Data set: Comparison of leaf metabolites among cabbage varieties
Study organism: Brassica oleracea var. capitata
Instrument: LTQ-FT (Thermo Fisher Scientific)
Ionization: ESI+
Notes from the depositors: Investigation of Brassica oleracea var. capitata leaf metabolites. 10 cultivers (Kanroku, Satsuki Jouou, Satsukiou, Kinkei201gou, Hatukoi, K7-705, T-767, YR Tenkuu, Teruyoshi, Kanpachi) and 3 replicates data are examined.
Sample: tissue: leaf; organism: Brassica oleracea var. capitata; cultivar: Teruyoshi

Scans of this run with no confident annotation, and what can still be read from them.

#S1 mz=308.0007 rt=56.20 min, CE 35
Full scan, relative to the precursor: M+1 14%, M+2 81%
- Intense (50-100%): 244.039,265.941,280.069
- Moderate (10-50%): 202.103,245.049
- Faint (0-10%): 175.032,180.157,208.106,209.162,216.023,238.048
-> Reads as inorganic or metal-containing ion. This scan alone may not settle the call. (p = 0.78)

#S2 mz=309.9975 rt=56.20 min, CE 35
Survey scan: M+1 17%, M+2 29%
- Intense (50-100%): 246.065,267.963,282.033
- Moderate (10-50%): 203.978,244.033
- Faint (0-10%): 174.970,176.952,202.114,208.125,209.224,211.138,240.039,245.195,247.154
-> Reads as inorganic or metal-containing ion. This scan alone may not settle the call. (p = 0.78)

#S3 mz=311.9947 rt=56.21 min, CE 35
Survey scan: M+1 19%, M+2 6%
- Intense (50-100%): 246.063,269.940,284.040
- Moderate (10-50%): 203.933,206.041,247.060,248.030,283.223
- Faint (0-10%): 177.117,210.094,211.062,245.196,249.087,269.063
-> Reads as inorganic or metal-containing ion. This scan alone may not settle the call. (p = 0.78)
